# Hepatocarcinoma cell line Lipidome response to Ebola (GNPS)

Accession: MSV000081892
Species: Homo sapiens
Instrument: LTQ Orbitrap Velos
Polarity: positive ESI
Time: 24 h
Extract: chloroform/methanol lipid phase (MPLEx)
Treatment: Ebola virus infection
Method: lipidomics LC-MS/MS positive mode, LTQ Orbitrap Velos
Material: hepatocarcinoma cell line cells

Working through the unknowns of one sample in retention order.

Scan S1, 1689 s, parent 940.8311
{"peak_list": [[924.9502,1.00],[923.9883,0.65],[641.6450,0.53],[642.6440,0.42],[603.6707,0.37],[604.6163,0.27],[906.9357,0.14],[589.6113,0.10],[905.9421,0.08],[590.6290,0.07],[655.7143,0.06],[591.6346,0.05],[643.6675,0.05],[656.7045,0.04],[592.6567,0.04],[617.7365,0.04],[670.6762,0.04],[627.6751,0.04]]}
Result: Ion formula probably C60H110NO6+. This scan alone may not settle the call. Much of the strong signal is not assigned to this ion.

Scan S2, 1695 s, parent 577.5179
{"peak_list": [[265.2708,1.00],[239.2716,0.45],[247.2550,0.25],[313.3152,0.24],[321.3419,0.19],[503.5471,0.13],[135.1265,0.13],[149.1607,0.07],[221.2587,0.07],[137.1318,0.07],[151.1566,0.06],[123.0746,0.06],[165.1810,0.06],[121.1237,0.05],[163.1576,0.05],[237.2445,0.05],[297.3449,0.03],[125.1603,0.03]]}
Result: Composition C37H69O4+; not identified further. This scan alone may not settle the call. Much of the strong signal is not assigned to this ion.

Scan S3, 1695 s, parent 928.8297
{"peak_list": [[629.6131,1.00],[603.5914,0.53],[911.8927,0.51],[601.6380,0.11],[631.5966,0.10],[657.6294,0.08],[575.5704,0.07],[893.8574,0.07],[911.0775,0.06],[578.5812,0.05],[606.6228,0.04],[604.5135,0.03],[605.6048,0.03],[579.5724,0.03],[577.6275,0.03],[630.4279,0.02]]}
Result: Ion formula probably C59H110NO6+.

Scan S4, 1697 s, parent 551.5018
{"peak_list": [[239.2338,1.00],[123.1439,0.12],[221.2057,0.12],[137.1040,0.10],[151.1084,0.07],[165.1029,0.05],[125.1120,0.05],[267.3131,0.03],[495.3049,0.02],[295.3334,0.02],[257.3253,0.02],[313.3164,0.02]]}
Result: Ion formula probably C35H67O4+. This scan alone may not settle the call.

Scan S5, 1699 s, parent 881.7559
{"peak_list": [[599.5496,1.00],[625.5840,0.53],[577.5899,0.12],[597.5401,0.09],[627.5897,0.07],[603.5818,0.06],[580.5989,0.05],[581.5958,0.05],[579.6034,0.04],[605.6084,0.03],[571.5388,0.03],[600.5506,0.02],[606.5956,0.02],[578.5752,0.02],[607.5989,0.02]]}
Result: Composition C55H102NaO6+; not identified further. This scan alone may not settle the call.

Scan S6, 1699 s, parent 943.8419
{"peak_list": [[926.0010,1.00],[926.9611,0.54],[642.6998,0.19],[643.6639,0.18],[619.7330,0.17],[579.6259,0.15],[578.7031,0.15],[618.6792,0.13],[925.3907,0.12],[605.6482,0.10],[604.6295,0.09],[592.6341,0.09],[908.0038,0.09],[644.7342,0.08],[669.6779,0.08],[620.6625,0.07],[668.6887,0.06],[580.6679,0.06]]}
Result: Ion formula probably C59H111N2O6+. This ion alone may not settle the call. Much of the strong signal is not assigned to this ion.

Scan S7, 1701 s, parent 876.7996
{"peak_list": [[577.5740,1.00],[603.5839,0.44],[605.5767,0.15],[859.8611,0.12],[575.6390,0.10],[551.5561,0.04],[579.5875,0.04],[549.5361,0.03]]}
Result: Ion formula probably C55H106NO6+. This scan alone may not settle the call.

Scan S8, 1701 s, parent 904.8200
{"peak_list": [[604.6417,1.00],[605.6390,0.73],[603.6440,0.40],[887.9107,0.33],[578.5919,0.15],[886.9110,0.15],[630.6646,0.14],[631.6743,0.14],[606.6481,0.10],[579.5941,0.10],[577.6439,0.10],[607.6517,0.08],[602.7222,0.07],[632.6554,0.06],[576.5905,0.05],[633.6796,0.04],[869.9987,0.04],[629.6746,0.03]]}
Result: Ion formula probably C57H108NO6+. The selected precursor is its M+2 isotope peak.

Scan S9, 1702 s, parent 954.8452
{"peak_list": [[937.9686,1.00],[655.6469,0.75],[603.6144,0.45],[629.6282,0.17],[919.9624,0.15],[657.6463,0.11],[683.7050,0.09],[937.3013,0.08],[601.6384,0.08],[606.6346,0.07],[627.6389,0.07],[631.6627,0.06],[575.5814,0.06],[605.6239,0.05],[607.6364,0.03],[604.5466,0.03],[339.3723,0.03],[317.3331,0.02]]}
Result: Ion formula probably C61H112NO6+.

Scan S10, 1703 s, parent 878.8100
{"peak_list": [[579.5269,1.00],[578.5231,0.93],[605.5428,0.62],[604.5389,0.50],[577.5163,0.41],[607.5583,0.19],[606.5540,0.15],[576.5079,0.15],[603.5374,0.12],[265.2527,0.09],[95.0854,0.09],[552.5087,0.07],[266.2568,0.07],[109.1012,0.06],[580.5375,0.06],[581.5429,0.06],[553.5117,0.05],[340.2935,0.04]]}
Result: Ion formula probably C55H106NO6+. The selected precursor is its M+2 isotope peak.

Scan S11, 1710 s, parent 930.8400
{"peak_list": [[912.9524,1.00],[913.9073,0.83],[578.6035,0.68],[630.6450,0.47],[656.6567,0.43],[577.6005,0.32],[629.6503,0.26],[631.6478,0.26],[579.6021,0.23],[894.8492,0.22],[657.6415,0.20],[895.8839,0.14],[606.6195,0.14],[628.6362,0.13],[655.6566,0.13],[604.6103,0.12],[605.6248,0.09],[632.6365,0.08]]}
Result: Ion formula probably C59H110NO6+. The selected precursor is its M+2 isotope peak.

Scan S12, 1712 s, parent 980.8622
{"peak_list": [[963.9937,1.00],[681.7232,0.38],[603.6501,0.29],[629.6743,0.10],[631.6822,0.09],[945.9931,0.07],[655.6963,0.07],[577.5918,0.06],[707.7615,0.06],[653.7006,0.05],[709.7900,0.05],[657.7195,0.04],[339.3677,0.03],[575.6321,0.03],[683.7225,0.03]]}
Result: Ion formula probably C63H114NO6+. Much of the strong signal is not assigned to this ion.

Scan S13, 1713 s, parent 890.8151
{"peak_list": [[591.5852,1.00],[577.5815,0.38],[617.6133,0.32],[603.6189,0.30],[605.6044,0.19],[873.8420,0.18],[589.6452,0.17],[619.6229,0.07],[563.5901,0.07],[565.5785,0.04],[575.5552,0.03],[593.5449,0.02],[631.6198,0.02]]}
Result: Ion formula probably C56H108NO6+. This scan alone may not settle the call.

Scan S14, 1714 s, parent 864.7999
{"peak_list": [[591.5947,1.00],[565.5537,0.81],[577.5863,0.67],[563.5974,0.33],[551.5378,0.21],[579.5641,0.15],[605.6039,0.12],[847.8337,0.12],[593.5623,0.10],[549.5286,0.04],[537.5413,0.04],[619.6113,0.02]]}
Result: Ion formula probably C54H106NO6+. This scan alone may not settle the call.

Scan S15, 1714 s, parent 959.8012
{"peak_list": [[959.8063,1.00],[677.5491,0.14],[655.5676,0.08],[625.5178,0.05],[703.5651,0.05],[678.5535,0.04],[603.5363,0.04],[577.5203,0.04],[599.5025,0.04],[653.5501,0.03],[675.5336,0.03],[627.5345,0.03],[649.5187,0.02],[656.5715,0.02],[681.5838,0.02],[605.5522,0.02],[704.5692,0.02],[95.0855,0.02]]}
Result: Fragment formulas: 703.5651 C45H76NaO4+, 655.5676 C43H75O4+, 603.5363 C39H71O4+, 577.5203 C37H69O4+. Ion formula probably C61H108NaO6+.

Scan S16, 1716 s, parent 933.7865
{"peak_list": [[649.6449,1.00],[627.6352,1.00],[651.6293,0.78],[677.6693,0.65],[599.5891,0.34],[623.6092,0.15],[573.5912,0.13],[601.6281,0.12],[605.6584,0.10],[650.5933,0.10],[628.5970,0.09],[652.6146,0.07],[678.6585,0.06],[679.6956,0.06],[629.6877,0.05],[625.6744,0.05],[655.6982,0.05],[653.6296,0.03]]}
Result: Ion formula probably C59H106NaO6+. This scan alone may not settle the call.

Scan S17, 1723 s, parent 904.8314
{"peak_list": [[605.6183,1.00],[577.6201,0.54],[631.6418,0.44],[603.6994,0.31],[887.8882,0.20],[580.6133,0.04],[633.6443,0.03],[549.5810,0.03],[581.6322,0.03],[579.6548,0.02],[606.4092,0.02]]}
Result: Ion formula probably C57H110NO6+. This scan alone may not settle the call.

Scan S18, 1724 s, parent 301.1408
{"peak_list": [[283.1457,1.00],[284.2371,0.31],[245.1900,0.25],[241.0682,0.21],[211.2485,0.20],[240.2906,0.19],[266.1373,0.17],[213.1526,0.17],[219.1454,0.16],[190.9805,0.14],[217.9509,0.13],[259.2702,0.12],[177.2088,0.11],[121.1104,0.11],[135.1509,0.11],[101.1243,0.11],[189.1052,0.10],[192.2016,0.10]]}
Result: Composition C16H22NaO4+; not identified further. This ion alone may not settle the call. Much of the strong signal is not assigned to this ion.

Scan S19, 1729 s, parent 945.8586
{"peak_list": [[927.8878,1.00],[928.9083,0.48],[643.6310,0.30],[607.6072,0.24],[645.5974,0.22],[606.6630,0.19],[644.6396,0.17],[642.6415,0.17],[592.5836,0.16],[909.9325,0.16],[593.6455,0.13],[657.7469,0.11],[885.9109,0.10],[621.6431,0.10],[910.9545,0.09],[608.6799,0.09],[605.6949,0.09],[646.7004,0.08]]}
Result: Ion formula probably C59H113N2O6+. This ion alone may not settle the call.

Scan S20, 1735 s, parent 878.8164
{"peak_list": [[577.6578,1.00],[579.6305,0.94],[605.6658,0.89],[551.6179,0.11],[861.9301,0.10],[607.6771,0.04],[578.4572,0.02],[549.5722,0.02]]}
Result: Ion formula probably C55H108NO6+. This scan alone may not settle the call.

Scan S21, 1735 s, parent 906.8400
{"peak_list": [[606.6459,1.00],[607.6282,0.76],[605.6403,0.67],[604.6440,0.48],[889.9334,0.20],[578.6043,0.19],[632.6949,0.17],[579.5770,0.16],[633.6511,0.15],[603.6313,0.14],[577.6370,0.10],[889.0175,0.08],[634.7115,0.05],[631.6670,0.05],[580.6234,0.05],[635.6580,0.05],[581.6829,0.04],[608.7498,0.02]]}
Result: Ion formula probably C57H110NO6+. The selected precursor is its M+2 isotope peak.

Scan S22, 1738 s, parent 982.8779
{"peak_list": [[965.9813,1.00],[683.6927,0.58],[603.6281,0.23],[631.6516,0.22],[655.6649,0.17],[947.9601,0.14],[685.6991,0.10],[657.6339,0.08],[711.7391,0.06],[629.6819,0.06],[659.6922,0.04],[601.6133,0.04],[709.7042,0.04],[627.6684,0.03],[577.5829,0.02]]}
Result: Ion formula probably C63H116NO6+. This scan alone may not settle the call.

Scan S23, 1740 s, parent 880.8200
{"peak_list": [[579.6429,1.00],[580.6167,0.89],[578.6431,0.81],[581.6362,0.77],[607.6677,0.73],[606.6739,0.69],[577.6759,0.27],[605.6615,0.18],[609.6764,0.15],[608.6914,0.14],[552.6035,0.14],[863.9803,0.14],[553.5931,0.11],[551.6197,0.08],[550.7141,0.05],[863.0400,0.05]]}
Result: Ion formula probably C55H108NO6+. The selected precursor is its M+2 isotope peak.

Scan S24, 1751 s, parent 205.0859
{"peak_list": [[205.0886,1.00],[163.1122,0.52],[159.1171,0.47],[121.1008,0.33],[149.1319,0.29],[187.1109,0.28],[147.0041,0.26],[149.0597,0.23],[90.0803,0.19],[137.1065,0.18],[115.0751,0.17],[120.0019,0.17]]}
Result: Ion formula probably C12H13O3+. This scan alone may not settle the call.

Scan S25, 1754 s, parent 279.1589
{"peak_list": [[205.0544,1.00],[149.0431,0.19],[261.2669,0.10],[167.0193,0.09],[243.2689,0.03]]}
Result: Composition C16H23O4+; not identified further. This scan alone may not settle the call. Much of the strong signal is not assigned to this ion.
